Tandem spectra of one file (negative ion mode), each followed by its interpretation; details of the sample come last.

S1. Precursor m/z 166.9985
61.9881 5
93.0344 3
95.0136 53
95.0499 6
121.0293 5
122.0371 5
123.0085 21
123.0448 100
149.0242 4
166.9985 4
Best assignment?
Tentative composition C7H3O5-. This spectrum alone may not be enough to confirm it. Much of the strong signal is not assigned to this ion. Retention 5.3 min. Energy setting: 35.

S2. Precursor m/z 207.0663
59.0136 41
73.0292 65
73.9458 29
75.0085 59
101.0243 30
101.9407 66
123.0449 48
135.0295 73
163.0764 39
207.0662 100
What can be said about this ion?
Tentative composition C11H11O4-. Retention 6.1 min. Energy setting: 35.

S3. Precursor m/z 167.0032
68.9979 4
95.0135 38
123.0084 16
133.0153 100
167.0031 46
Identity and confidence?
Losses from the precursor: H2S to 133.0153. No confident formula. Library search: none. Retention 4.0 min. Energy setting: 35.

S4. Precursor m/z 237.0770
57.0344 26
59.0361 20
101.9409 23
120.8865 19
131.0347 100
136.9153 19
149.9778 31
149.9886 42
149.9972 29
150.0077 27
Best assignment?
Tentative composition C12H13O5-. Much of the strong signal is not assigned to this ion. Retention 6.4 min. Energy setting: 35.

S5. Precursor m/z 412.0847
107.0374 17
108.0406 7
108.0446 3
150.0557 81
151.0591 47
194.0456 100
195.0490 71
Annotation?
Likely formula C18H15F3N2O6 ([M-H]-, ion C18H14F3N2O6-). Class: Benzene and substituted derivatives. The selected precursor is its M+1 isotope peak. Retention 6.8 min. Energy setting: 35.

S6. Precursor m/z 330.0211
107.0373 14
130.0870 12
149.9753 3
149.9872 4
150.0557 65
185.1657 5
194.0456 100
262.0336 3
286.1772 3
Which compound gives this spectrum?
Formula candidates: C12H13NO6PS- 0.34; C13H13ClNO5S- 0.33; C10H8N3O10- 0.25. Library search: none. Retention 6.6 min. Energy setting: 35.

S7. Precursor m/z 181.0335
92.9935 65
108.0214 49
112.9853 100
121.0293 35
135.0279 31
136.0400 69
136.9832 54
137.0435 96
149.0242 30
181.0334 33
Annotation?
Tentative composition C8H6NO4-. The selected precursor is its M+1 isotope peak. The spectrum may be mixed. Retention 6.2 min. Energy setting: 35.

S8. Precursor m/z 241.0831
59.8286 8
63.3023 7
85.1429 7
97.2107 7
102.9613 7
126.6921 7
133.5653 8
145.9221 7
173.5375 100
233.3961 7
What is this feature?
Tentative composition C10H13N2O5-. Much of the strong signal is not assigned to this ion. Retention 4.6 min. Energy setting: 35.

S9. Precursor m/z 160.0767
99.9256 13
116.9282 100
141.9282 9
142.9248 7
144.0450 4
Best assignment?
Tentative composition C10H10NO-. Another ion of the same compound would help confirm this. Much of the strong signal is not assigned to this ion. Retention 5.5 min. Energy setting: 35.

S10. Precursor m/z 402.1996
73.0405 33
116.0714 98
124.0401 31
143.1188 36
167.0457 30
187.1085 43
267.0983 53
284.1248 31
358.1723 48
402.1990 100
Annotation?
Tentative composition C16H28N5O7-. Retention 4.4 min. Energy setting: 35.
Fragment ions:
  73.0405: C2H5N2O-
  116.0714: C5H10NO2-
  124.0401: C6H6NO2-
  143.1188: C7H15N2O-
  167.0457: C7H7N2O3-
  187.1085: C8H15N2O3-
  267.0983: C12H15N2O5- loss of C4H13N3O2
  284.1248: C12H18N3O5- loss of C4H10N2O2
  358.1723: C14H24N5O6- loss of C2H4O
  402.1990: C16H28N5O7- precursor

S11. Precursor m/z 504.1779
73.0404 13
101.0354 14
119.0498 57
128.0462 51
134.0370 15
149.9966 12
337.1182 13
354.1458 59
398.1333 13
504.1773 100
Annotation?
No confident formula. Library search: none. Retention 6.4 min. Energy setting: 35.

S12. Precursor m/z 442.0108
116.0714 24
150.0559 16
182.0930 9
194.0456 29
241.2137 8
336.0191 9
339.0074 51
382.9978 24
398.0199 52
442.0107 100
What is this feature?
Losses from the precursor: CO2 to 398.0199. Formula candidates: C12H12NO17- 0.86. The first would be C12H13NO17 as [M-H]-. Under C12H12NO17-: fragments: 398.0199 C11H12NO15-, 336.0191 C10H10NO12-. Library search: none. Retention 6.8 min. Energy setting: 35.

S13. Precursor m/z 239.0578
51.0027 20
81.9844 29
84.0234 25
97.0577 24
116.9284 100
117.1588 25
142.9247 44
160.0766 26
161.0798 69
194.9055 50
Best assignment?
Ion formula C11H12NO3S-; adduct and structure open. The selected precursor is its M+1 isotope peak. Retention 5.4 min. Energy setting: 35.

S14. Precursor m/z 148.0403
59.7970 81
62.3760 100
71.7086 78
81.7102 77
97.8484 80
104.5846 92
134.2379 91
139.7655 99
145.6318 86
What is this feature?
Tentative composition C8H6NO2-. Another ion of the same compound would help confirm this. Much of the strong signal is not assigned to this ion. Retention 5.9 min. Energy setting: 35.

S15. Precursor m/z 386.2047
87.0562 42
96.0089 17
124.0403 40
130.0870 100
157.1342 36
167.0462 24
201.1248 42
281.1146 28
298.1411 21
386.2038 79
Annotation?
No confident formula. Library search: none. Retention 5.5 min. Energy setting: 35.

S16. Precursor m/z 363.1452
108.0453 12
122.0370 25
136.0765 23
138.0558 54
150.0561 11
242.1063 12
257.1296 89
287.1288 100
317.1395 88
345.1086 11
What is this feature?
Ion formula C19H23O7-; adduct and structure open. Much of the strong signal is not assigned to this ion. Retention 7.0 min. Energy setting: 35.

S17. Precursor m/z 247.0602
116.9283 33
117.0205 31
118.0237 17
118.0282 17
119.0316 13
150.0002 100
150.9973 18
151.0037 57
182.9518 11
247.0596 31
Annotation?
Tentative composition C9H8N7S-. The selected precursor is its M+1 isotope peak. Retention 4.1 min. Energy setting: 35.

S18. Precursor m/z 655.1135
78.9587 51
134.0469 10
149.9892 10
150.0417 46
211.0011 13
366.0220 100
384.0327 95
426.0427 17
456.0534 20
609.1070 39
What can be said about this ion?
Tentative composition C20H25N8NaO14P-. Another ion of the same compound would help confirm this. Retention 4.5 min. Energy setting: 35.
Fragment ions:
  78.9587: O3P-
  609.1070: C19H23N8NaO12P- loss of CH2O2

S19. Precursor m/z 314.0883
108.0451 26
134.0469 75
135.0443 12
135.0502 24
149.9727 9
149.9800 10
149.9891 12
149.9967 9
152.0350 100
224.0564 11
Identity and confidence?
Tentative composition C13H16NO8-. Retention 3.8 min. Energy setting: 35.
Fragment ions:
  108.0451: C6H6NO-
  135.0443: C8H7O2- loss of C5H9NO6
  152.0350: C7H6NO3- loss of C6H10O5
  224.0564: C10H10NO5- loss of C3H6O3

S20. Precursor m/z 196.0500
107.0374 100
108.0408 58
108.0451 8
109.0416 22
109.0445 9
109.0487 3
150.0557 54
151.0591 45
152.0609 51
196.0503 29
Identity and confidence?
Losses from the precursor: CO2 to 152.0609. No confident formula. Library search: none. Retention 6.7 min. Energy setting: 35.

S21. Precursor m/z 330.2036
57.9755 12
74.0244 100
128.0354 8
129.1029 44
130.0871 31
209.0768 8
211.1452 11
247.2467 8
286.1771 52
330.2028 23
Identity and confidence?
Tentative composition C15H28N3O5-. Retention 5.5 min. Energy setting: 35.
Structure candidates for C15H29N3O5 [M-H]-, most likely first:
  Ile-Leu-Ser, CCC(C)C(N)C(=O)NC(CC(C)C)C(=O)NC(CO)C(=O)O, p=0.13
  Thr-Val-Leu, CC(C)CC(NC(=O)C(NC(=O)C(N)C(C)O)C(C)C)C(=O)O, p=0.08
  Val-Thr-Leu, CC(C)CC(NC(=O)C(NC(=O)C(N)C(C)C)C(C)O)C(=O)O, p=0.08
  Leu-Val-Thr, CC(C)CC(N)C(=O)NC(C(=O)NC(C(=O)O)C(C)O)C(C)C, p=0.08
  Leu-Thr-Val, CC(C)CC(N)C(=O)NC(C(=O)NC(C(=O)O)C(C)C)C(C)O, p=0.07
  none of these, p=0.56
Fragment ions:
  74.0244: C2H4NO2-
  128.0354: C5H6NO3-
  129.1029: C6H13N2O-
  130.0871: C6H12NO2-
  211.1452: C11H19N2O2- loss of C4H9NO3
  286.1771: C13H24N3O4- loss of C2H4O
  330.2028: C15H28N3O5- precursor

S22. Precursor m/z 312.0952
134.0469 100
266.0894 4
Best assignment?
[M+HCOO]- of C10H13N5O4; best candidate, uncertain: Adenosine, Nc1ncnc2c1ncn2C1OC(CO)C(O)C1O. Retention 3.8 min. Energy setting: 35.
Structure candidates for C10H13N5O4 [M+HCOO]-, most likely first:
  Adenosine, Nc1ncnc2c1ncn2C1OC(CO)C(O)C1O, p=0.64
  none of these, p=0.36
Fragment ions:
  134.0469: C5H4N5- loss of C6H10O6

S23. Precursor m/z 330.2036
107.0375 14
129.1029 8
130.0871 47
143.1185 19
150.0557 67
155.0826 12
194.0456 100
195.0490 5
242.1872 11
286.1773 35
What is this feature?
Likely formula C15H29N3O5 ([M-H]-, ion C15H28N3O5-). Retention 7.1 min. Energy setting: 35.
Structure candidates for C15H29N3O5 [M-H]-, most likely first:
  Val-Thr-Ile, CCC(C)C(NC(=O)C(NC(=O)C(N)C(C)C)C(C)O)C(=O)O, p=0.12
  Val-Thr-Leu, CC(C)CC(NC(=O)C(NC(=O)C(N)C(C)C)C(C)O)C(=O)O, p=0.07
  none of these, p=0.81
Fragment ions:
  107.0375: C6H5NO-•
  129.1029: C6H13N2O-
  130.0871: C6H12NO2-
  143.1185: C7H15N2O- loss of C8H13NO4
  150.0557: C8H8NO2- loss of C7H20N2O3
  155.0826: C7H11N2O2- loss of C8H17NO3
  242.1872: C12H24N3O2- loss of C3H4O3
  286.1773: C13H24N3O4- loss of C2H4O

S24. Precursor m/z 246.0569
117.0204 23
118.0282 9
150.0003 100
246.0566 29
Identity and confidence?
Tentative composition C9H8N7S-. Retention 4.1 min. Energy setting: 35.
Structure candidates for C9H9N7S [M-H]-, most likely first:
  2-methyl-4-(7H-purin-6-ylsulfanyl)-1H-imidazol-5-amine, Cc1nc(Sc2ncnc3nc[nH]c23)c(N)[nH]1, p=0.14
  1-methyl-3-(7H-purin-6-ylsulfanyl)pyrazol-4-amine, Cn1cc(N)c(Sc2ncnc3nc[nH]c23)n1, p=0.05
  none of these, p=0.81

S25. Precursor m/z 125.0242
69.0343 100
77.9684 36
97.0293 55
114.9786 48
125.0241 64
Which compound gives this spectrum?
Likely formula C6H6O3 ([M-H]-, ion C6H5O3-). Retention 6.1 min. Energy setting: 35.
Structure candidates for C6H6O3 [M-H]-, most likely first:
  Hydroxyquinol, Oc1ccc(O)c(O)c1, p=0.11
  none of these, p=0.89
Fragment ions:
  69.0343: C4H5O- loss of C2O2
  97.0293: C5H5O2- loss of CO
  125.0241: C6H5O3- precursor

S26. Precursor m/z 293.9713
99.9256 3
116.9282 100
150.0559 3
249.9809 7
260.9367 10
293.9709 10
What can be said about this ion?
Reads as inorganic or metal-containing ion. Retention 6.7 min. Energy setting: 35.

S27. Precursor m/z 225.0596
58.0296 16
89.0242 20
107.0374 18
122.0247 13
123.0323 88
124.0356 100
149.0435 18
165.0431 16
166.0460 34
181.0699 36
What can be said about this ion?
Ion formula C10H10NO5-; adduct and structure open. The selected precursor is its M+1 isotope peak. Retention 6.3 min. Energy setting: 35.

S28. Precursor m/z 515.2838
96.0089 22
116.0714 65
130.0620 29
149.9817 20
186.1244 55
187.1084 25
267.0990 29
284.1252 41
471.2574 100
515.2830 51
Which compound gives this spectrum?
Likely formula C22H40N6O8 ([M-H]-, ion C22H39N6O8-). Class: Carboxylic acids and derivatives. This scan alone may not settle the call. Retention 5.9 min. Energy setting: 35.
Fragment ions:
  96.0089: C4H2NO2-
  116.0714: C5H10NO2-
  130.0620: C4H8N3O2-
  186.1244: C8H16N3O2-
  187.1084: C8H15N2O3-
  284.1252: C12H18N3O5-
  515.2830: C22H39N6O8- precursor

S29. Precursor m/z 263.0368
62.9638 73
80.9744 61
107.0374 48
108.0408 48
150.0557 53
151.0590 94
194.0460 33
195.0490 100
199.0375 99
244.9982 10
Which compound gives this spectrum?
No confident formula. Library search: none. The spectrum may be mixed. Retention 6.9 min. Energy setting: 35.

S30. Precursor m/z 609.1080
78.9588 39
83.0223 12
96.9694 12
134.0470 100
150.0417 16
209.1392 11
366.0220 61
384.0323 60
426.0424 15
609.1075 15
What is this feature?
[M+Na-2H]- of C19H25N8O12P; a weak lead is Nc1ccn(C2OC(COP(=O)(O)OC3C(CO)OC(n4cnc5c(=O)[nH]c(N)nc54)C3O)C(O)C2O)c(=O)n1 or something close to it. Another ion of the same compound would help confirm this. Retention 4.5 min. Energy setting: 35.
Fragment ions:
  78.9588: O3P-
  96.9694: H2O4P-
  609.1075: C19H23N8NaO12P- precursor

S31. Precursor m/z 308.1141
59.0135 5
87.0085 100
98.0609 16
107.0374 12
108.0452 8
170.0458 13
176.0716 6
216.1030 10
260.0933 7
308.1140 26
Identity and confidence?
Tentative composition C15H18NO6-. The spectrum may be mixed. Retention 4.5 min. Energy setting: 35.
Fragment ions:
  59.0135: C2H3O2-
  87.0085: C3H3O3-
  98.0609: C5H8NO-
  107.0374: C6H5NO-•
  108.0452: C6H6NO-
  170.0458: C7H8NO4- loss of C8H10O2
  176.0716: C10H10NO2- loss of C5H8O4
  216.1030: C13H14NO2- loss of C2H4O4
  308.1140: C15H18NO6- precursor

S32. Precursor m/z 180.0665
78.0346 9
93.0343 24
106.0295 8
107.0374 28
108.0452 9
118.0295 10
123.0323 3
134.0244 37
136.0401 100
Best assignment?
Losses from the precursor: C2H6O to 134.0244. No confident formula. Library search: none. The spectrum may be mixed. Retention 6.2 min. Energy setting: 35.

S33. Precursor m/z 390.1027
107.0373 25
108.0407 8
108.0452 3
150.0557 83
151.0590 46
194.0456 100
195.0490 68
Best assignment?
Ion formula C18H17N2O8-; adduct and structure open. The selected precursor is its M+1 isotope peak. Retention 6.7 min. Energy setting: 35.

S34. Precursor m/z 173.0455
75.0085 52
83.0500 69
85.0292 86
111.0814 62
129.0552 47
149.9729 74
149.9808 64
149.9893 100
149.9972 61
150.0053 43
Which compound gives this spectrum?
Ion formula C7H9O5-; adduct and structure open. Much of the strong signal is not assigned to this ion. Retention 4.2 min. Energy setting: 35.

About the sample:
Organism: Homo sapiens
MS platform: Thermo Fusion Tribrid Orbitrap
Study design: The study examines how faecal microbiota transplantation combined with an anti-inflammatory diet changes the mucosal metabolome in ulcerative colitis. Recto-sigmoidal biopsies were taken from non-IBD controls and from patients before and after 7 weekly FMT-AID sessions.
Treatment: after FMT-AID
Material: colon biopsy
Clinical group: ulcerative colitis
Run details: chromatography: Reversed phase; ACQUITY UPLC CSH C18 (100 x 1 mm, 1.7 um); factor: Post-FMT
Study: Assessment of the effects of Faecal microbiota transplantation with anti-inflammatory diet (FMT-AID) on mucosal metabolome in patients with ulcerative colitis.
